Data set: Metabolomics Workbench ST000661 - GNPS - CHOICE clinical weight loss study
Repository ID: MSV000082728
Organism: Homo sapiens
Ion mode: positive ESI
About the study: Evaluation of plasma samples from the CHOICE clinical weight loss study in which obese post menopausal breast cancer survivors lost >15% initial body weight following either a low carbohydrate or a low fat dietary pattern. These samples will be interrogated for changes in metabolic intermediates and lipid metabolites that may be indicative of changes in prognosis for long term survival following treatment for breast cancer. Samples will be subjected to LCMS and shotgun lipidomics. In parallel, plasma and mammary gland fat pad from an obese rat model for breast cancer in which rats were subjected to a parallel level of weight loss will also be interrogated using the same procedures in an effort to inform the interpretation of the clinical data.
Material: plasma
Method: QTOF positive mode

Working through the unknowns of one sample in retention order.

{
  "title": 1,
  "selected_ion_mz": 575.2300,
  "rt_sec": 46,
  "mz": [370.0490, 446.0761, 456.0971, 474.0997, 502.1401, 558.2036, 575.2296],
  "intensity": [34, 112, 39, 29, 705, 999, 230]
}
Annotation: Mass differences fit NH3 to 558.2036. Formula candidates: C34H31N4O5+ (80% of fragment height).

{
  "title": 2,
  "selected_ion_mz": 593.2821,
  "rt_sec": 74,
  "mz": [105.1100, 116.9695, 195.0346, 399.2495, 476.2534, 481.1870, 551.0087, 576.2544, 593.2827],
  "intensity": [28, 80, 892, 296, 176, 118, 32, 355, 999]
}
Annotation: Mass differences fit NH3 to 576.2544. Formula candidates: C29H45N4O5S2+ (90% of fragment height).

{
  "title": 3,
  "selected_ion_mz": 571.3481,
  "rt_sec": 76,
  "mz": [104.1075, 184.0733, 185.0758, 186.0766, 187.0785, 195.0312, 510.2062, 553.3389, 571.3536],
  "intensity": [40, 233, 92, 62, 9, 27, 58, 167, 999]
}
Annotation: Mass differences fit H2O to 553.3389. Fragments with one fitting formula: 104.1075 C5H14NO+. Possible markers: 104.1075 (choline).

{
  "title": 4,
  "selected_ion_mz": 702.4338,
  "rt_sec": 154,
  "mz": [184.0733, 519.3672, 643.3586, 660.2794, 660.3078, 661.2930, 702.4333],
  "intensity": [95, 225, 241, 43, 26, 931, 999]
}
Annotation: Ion formula probably C34H66NNaO10P+. Another ion of the same compound would help confirm this.

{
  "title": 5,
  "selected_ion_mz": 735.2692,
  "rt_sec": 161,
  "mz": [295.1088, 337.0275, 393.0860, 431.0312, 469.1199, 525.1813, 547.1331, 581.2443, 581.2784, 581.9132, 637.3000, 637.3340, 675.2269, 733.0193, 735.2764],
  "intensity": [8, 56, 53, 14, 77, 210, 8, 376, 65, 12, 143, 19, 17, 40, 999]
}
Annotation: No confident match or formula.

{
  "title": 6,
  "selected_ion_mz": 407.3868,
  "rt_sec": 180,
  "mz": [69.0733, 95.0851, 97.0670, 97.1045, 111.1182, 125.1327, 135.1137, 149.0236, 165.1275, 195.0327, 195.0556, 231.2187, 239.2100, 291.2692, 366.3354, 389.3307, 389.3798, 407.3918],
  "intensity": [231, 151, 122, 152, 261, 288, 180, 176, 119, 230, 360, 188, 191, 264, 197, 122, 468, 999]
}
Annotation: Fragments with one fitting formula: 125.1327 C9H17+, 95.0851 C7H11+.

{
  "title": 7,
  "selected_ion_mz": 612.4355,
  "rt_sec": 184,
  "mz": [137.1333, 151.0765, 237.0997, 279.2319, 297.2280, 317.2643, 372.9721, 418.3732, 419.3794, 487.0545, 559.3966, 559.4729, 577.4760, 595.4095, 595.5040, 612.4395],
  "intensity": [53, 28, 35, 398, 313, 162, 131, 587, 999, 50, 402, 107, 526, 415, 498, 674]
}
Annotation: Ion formula probably C34H60NO8+. What was isolated is the M+2 isotope of that ion.

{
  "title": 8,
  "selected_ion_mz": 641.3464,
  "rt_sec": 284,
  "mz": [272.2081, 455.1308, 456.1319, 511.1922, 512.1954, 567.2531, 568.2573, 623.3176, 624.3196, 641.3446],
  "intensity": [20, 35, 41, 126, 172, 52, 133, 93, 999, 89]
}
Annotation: Mass differences fit NH3 to 624.3196. Formula candidates: C28H53N2O14+ (80% of fragment height).
